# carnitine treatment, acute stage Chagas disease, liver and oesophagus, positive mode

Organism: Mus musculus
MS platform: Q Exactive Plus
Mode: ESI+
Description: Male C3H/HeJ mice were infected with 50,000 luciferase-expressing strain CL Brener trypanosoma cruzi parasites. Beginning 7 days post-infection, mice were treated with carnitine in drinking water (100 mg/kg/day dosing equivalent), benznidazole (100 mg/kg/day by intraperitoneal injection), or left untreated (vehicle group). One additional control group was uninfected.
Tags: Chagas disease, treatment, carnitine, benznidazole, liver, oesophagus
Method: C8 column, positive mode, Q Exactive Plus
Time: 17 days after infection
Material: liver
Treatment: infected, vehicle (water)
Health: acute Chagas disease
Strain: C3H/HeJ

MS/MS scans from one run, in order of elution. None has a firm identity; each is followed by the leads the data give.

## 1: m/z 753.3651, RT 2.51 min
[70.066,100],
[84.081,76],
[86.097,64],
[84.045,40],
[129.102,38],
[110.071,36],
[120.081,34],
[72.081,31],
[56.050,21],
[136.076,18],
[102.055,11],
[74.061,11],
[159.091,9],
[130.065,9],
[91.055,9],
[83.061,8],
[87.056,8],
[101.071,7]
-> Fragments with one fitting formula: 159.091 C10H11N2+, 130.065 C9H8N+, 120.081 C8H10N+, 102.055 C4H8NO2+, 101.071 C4H9N2O+, 91.055 C7H7+, 87.056 C3H7N2O+, 86.097 C5H12N+, 84.081 C5H10N+, 84.045 C4H6NO+, 83.061 C4H7N2+, 74.061 C3H8NO+, 72.081 C4H10N+, 70.066 C4H8N+, 56.050 C3H6N+. Commonly read as 120.081 (phenylalanine immonium), 86.097 (leucine or isoleucine immonium), 84.081 (lysine or pipecolate immonium), though other structures fit.

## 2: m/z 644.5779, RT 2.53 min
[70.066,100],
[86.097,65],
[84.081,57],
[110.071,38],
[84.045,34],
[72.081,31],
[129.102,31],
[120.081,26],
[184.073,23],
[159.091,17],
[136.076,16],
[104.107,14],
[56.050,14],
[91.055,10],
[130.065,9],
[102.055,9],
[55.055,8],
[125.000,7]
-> Candidate ion formulas, none certain: C38H78NO6+ 0.17. Fragments with one fitting formula: 159.091 C10H11N2+, 130.065 C9H8N+, 120.081 C8H10N+, 104.107 C5H14NO+, 102.055 C4H8NO2+, 91.055 C7H7+, 86.097 C5H12N+, 84.081 C5H10N+, 84.045 C4H6NO+, 72.081 C4H10N+, 70.066 C4H8N+, 56.050 C3H6N+, 55.055 C4H7+. Commonly read as 159.091 (tryptophan immonium), 120.081 (phenylalanine immonium), 84.081 (lysine or pipecolate immonium), though other structures fit.

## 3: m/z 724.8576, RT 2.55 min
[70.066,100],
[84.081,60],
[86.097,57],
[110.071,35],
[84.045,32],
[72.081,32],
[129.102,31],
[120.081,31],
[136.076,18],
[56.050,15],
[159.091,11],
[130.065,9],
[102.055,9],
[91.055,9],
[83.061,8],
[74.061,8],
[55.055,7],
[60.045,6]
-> Fragments with one fitting formula: 159.091 C10H11N2+, 130.065 C9H8N+, 120.081 C8H10N+, 102.055 C4H8NO2+, 91.055 C7H7+, 86.097 C5H12N+, 84.081 C5H10N+, 84.045 C4H6NO+, 83.061 C4H7N2+, 74.061 C3H8NO+, 72.081 C4H10N+, 70.066 C4H8N+, 60.045 C2H6NO+, 56.050 C3H6N+, 55.055 C4H7+. Commonly read as 120.081 (phenylalanine immonium), 86.097 (leucine or isoleucine immonium), 84.081 (lysine or pipecolate immonium), though other structures fit.

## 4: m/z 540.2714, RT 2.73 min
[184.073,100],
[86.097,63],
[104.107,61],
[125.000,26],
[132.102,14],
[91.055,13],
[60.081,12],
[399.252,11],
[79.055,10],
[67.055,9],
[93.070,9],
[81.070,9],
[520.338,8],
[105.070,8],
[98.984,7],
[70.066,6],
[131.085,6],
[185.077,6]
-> Candidate ion formulas, none certain: C27H43NO8P+ 0.73. The first would be C27H42NO8P as [M+H]+. Under C27H43NO8P+: assigned ions: 184.073 C5H15NO4P+, 132.102 C6H14NO2+, 131.085 C10H11+, 125.000 C2H6O4P+, 105.070 C8H9+, 104.107 C5H14NO+, 98.984 H4O4P+, 93.070 C7H9+, 91.055 C7H7+, 86.097 C5H12N+, 81.070 C6H9+, 79.055 C6H7+, 70.066 C4H8N+, 67.055 C5H7+, 60.081 C3H10N+. Neutral losses: C2H8NO4P to 399.252.

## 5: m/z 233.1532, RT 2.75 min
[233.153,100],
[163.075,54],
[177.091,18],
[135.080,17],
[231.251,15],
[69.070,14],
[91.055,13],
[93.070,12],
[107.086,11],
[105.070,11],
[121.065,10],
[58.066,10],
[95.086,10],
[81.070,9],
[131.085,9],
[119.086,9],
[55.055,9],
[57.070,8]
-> Neutral losses: C4H8 to 177.091. Fragments with one fitting formula: 131.085 C10H11+, 119.086 C9H11+, 107.086 C8H11+, 105.070 C8H9+, 95.086 C7H11+, 93.070 C7H9+, 91.055 C7H7+, 81.070 C6H9+, 69.070 C5H9+, 58.066 C3H8N+, 57.070 C4H9+, 55.055 C4H7+. Commonly read as 91.055 (benzyl or tropylium), though other structures fit.

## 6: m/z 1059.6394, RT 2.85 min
[184.073,100] "C5H15NO4P+",
[86.097,48] "C5H12N+",
[104.107,41] "C5H14NO+",
[125.000,25] "C2H6O4P+",
[542.323,21],
[518.323,12] "C26H49NO7P+",
[84.081,8] "C5H10N+",
[520.339,7],
[110.071,4],
[129.102,4] "C6H13N2O+",
[120.081,4] "C8H10N+",
[146.982,4],
[98.984,3],
[494.323,3],
[543.326,3]
-> Tentatively the lipid LPE 22:4 (C27H48NO7P, [2M+H]+). Another ion of the same compound would help confirm this. Estimated probability 0.68.

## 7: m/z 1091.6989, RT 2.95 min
[184.073,100] "C5H15NO4P+",
[86.097,34] "C5H12N+",
[104.107,24] "C5H14NO+",
[125.000,23] "C2H6O4P+",
[522.354,10],
[546.354,9],
[568.338,6],
[185.077,5],
[570.353,5],
[98.984,3],
[523.358,3]
-> Tentatively the lipid LPC 20:3 (C28H52NO7P, [2M+H]+). Another ion of the same compound would help confirm this. Estimated probability 0.65.

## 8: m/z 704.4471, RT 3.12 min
[184.073,100] "C5H15NO4P+",
[86.097,30] "C5H12N+",
[125.000,21] "C2H6O4P+",
[60.081,6] "C3H10N+",
[185.077,5],
[98.984,3]
-> Tentatively the lipid PC 28:3;O2 (C36H66NO10P, [M+H]+). Estimated probability 0.66.

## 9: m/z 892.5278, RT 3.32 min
[184.073,100],
[86.097,44] "C5H12N+",
[125.000,21],
[146.982,8] "C2H5NaO4P+",
[185.077,7],
[71.073,6],
[98.984,4],
[104.107,3]
-> Best ion formula, uncertain: C46H80NNaO12P+. Another ion of the same compound would help confirm this. Estimated probability 0.65.

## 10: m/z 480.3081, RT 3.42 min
[341.304,100] "C21H41O3+ (loss of C2H6NO4P)",
[85.029,34] "C4H5O2+",
[62.061,33] "C2H8NO+",
[57.071,29] "C4H9+",
[342.307,23],
[71.086,22] "C5H11+",
[95.086,14] "C7H11+",
[81.070,13] "C6H9+",
[310.309,12],
[184.074,11] "C5H15NO4P+",
[72.045,11] "C3H6NO+",
[67.055,10] "C5H7+",
[98.985,9] "H4O4P+",
[85.102,9] "C6H13+",
[104.107,9] "C5H14NO+",
[421.270,9] "C21H42O6P+ (loss of C2H5NO)",
[69.070,9] "C5H9+",
[155.010,9] "C3H8O5P+"
-> Tentatively the lipid LPE 18:1 (C23H46NO7P, [M+H]+). Estimated probability 0.56.

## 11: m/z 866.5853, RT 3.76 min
[184.073,100] "C5H15NO4P+",
[86.097,31] "C5H12N+",
[125.000,19] "C2H6O4P+",
[185.077,4],
[98.984,4]
-> Tentatively the lipid PC 40:6;O2 (C48H84NO10P, [M+H]+). Estimated probability 0.70.

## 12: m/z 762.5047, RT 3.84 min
[623.501,100],
[184.073,37],
[91.054,33] "C7H7+",
[67.055,28] "C5H7+",
[57.071,22] "C4H9+",
[81.070,21] "C6H9+",
[95.086,21] "C7H11+",
[79.055,21] "C6H7+",
[93.070,16] "C7H9+",
[105.070,15] "C8H9+",
[71.086,14] "C5H11+",
[86.097,11] "C5H12N+",
[131.085,10] "C10H11+",
[117.070,10] "C9H9+",
[119.086,8] "C9H11+",
[125.000,8],
[85.102,8] "C6H13+",
[55.055,7] "C4H7+"
-> Likely the lipid PE 36:4 (C41H74NO8P, [M+Na]+). Another ion of the same compound would help confirm this. Estimated probability 0.80.

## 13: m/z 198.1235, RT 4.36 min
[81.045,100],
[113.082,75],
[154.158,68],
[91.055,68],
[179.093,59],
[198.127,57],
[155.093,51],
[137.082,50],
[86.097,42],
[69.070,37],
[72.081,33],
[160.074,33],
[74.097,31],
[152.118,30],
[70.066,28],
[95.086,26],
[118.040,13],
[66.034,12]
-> Neutral losses: CH2O2 to 152.118. Fragments with one fitting formula: 155.093 C6H11N4O+, 152.118 C8H14N3+, 95.086 C7H11+, 91.055 C7H7+, 86.097 C5H12N+, 81.045 C4H5N2+, 74.097 C4H12N+, 72.081 C4H10N+, 70.066 C4H8N+, 69.070 C5H9+, 66.034 C4H4N+. Commonly read as 91.055 (benzyl or tropylium), 86.097 (leucine or isoleucine immonium), 70.066 (proline immonium), though other structures fit.

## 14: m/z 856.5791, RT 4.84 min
[184.073,100],
[86.097,60] "C5H12N+",
[125.000,20],
[146.982,19] "C2H5NaO4P+",
[673.516,18],
[797.500,12],
[81.070,10] "C6H9+",
[856.578,9] "precursor",
[674.516,8],
[91.054,8] "C7H7+",
[71.073,8],
[67.055,7] "C5H7+",
[798.511,4],
[79.055,4],
[98.985,3],
[95.086,3]
-> Best ion formula, uncertain: C48H84NNaO8P+. A better scan would help confirm this. Estimated probability 0.89.

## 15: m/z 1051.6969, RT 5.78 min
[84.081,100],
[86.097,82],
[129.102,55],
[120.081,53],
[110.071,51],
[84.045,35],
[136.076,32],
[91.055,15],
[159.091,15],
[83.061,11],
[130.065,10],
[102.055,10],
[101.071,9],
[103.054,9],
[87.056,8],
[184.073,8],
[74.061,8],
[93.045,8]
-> Fragments with one fitting formula: 159.091 C10H11N2+, 130.065 C9H8N+, 120.081 C8H10N+, 103.054 C8H7+, 102.055 C4H8NO2+, 101.071 C4H9N2O+, 93.045 C5H5N2+, 91.055 C7H7+, 87.056 C3H7N2O+, 86.097 C5H12N+, 84.081 C5H10N+, 84.045 C4H6NO+, 83.061 C4H7N2+, 74.061 C3H8NO+. Commonly read as 120.081 (phenylalanine immonium), 91.055 (benzyl or tropylium), 84.081 (lysine or pipecolate immonium), though other structures fit.

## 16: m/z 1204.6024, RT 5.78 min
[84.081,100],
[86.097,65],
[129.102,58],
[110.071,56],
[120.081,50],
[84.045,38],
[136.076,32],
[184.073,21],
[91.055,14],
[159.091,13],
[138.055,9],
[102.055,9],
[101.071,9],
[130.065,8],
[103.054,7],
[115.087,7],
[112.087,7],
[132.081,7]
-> Fragments with one fitting formula: 159.091 C10H11N2+, 132.081 C9H10N+, 130.065 C9H8N+, 120.081 C8H10N+, 115.087 C5H11N2O+, 103.054 C8H7+, 102.055 C4H8NO2+, 101.071 C4H9N2O+, 91.055 C7H7+, 86.097 C5H12N+, 84.081 C5H10N+, 84.045 C4H6NO+. Commonly read as 120.081 (phenylalanine immonium), 84.081 (lysine or pipecolate immonium), 84.045 (glutamate or glutamine fragment), though other structures fit.

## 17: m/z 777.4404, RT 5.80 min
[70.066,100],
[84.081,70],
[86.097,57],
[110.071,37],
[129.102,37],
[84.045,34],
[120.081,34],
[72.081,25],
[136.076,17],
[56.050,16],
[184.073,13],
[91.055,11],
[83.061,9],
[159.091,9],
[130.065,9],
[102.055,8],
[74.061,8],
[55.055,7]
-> Fragments with one fitting formula: 159.091 C10H11N2+, 130.065 C9H8N+, 120.081 C8H10N+, 102.055 C4H8NO2+, 91.055 C7H7+, 86.097 C5H12N+, 84.081 C5H10N+, 84.045 C4H6NO+, 83.061 C4H7N2+, 74.061 C3H8NO+, 72.081 C4H10N+, 70.066 C4H8N+, 56.050 C3H6N+, 55.055 C4H7+. Commonly read as 120.081 (phenylalanine immonium), 84.081 (lysine or pipecolate immonium), 84.045 (glutamate or glutamine fragment), though other structures fit.

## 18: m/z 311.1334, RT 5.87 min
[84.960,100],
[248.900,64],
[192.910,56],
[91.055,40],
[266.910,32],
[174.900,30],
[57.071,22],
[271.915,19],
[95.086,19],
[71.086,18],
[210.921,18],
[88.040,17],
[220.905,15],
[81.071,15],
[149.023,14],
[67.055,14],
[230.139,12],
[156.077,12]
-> Fragments with one fitting formula: 156.077 C6H10N3O2+, 95.086 C7H11+, 91.055 C7H7+, 88.040 C3H6NO2+, 81.071 C6H9+, 71.086 C5H11+, 67.055 C5H7+, 57.071 C4H9+. Commonly read as 91.055 (benzyl or tropylium), though other structures fit.

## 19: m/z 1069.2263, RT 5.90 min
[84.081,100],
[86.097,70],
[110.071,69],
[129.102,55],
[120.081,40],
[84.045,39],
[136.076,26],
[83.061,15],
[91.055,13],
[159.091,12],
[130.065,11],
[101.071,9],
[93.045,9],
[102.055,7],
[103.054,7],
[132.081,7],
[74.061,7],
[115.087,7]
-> Fragments with one fitting formula: 159.091 C10H11N2+, 132.081 C9H10N+, 130.065 C9H8N+, 120.081 C8H10N+, 115.087 C5H11N2O+, 103.054 C8H7+, 102.055 C4H8NO2+, 101.071 C4H9N2O+, 93.045 C5H5N2+, 91.055 C7H7+, 86.097 C5H12N+, 84.081 C5H10N+, 84.045 C4H6NO+, 83.061 C4H7N2+, 74.061 C3H8NO+. Commonly read as 120.081 (phenylalanine immonium), 86.097 (leucine or isoleucine immonium), 84.081 (lysine or pipecolate immonium), though other structures fit.

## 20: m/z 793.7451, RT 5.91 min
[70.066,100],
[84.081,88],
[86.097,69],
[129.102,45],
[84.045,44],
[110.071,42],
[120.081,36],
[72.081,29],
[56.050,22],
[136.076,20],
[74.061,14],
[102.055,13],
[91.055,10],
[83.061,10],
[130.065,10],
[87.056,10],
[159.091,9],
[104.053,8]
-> Fragments with one fitting formula: 159.091 C10H11N2+, 130.065 C9H8N+, 120.081 C8H10N+, 102.055 C4H8NO2+, 91.055 C7H7+, 87.056 C3H7N2O+, 86.097 C5H12N+, 84.081 C5H10N+, 84.045 C4H6NO+, 83.061 C4H7N2+, 74.061 C3H8NO+, 72.081 C4H10N+, 70.066 C4H8N+, 56.050 C3H6N+. Commonly read as 120.081 (phenylalanine immonium), 86.097 (leucine or isoleucine immonium), 84.081 (lysine or pipecolate immonium), though other structures fit.

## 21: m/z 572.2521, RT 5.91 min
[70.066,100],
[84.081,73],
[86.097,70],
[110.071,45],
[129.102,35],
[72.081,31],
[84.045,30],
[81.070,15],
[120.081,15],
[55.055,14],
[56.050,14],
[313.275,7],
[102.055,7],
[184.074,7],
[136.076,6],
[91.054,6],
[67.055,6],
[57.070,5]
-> Fragments with one fitting formula: 120.081 C8H10N+, 110.071 C5H8N3+, 102.055 C4H8NO2+, 91.054 C7H7+, 86.097 C5H12N+, 84.081 C5H10N+, 84.045 C4H6NO+, 81.070 C6H9+, 72.081 C4H10N+, 70.066 C4H8N+, 67.055 C5H7+, 57.070 C4H9+, 56.050 C3H6N+, 55.055 C4H7+. Commonly read as 110.071 (histidine immonium), 84.081 (lysine or pipecolate immonium), 84.045 (glutamate or glutamine fragment), though other structures fit.

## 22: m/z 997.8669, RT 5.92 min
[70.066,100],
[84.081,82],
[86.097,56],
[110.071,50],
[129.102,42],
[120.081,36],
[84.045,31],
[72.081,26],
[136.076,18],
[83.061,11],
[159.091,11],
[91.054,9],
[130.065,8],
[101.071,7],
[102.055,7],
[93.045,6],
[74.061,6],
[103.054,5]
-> Fragments with one fitting formula: 159.091 C10H11N2+, 130.065 C9H8N+, 120.081 C8H10N+, 103.054 C8H7+, 102.055 C4H8NO2+, 101.071 C4H9N2O+, 93.045 C5H5N2+, 91.054 C7H7+, 86.097 C5H12N+, 84.081 C5H10N+, 84.045 C4H6NO+, 83.061 C4H7N2+, 74.061 C3H8NO+, 72.081 C4H10N+, 70.066 C4H8N+. Commonly read as 120.081 (phenylalanine immonium), 86.097 (leucine or isoleucine immonium), 84.081 (lysine or pipecolate immonium), though other structures fit.

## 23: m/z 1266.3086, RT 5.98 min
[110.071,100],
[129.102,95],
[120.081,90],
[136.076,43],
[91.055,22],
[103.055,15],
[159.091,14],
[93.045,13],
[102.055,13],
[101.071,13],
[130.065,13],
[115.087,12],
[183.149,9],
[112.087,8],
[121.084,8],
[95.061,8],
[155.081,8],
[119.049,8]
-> Fragments with one fitting formula: 159.091 C10H11N2+, 130.065 C9H8N+, 120.081 C8H10N+, 115.087 C5H11N2O+, 103.055 C8H7+, 102.055 C4H8NO2+, 101.071 C4H9N2O+, 95.061 C5H7N2+, 93.045 C5H5N2+, 91.055 C7H7+. Commonly read as 120.081 (phenylalanine immonium), 91.055 (benzyl or tropylium), though other structures fit.

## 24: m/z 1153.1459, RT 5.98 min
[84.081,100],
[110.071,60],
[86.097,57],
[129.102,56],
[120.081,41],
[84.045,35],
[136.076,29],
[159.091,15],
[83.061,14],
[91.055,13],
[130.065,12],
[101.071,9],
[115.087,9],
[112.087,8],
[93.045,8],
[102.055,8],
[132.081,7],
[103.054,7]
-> Fragments with one fitting formula: 159.091 C10H11N2+, 132.081 C9H10N+, 130.065 C9H8N+, 120.081 C8H10N+, 115.087 C5H11N2O+, 103.054 C8H7+, 102.055 C4H8NO2+, 101.071 C4H9N2O+, 93.045 C5H5N2+, 91.055 C7H7+, 86.097 C5H12N+, 84.081 C5H10N+, 84.045 C4H6NO+, 83.061 C4H7N2+. Commonly read as 159.091 (tryptophan immonium), 120.081 (phenylalanine immonium), 86.097 (leucine or isoleucine immonium), though other structures fit.

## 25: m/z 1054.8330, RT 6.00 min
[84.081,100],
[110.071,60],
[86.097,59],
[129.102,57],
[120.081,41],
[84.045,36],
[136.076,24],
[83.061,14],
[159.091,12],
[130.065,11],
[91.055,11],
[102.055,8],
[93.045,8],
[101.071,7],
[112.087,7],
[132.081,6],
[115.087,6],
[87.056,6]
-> Fragments with one fitting formula: 159.091 C10H11N2+, 132.081 C9H10N+, 130.065 C9H8N+, 120.081 C8H10N+, 115.087 C5H11N2O+, 102.055 C4H8NO2+, 101.071 C4H9N2O+, 93.045 C5H5N2+, 91.055 C7H7+, 87.056 C3H7N2O+, 86.097 C5H12N+, 84.081 C5H10N+, 84.045 C4H6NO+, 83.061 C4H7N2+. Commonly read as 120.081 (phenylalanine immonium), 86.097 (leucine or isoleucine immonium), 84.081 (lysine or pipecolate immonium), though other structures fit.
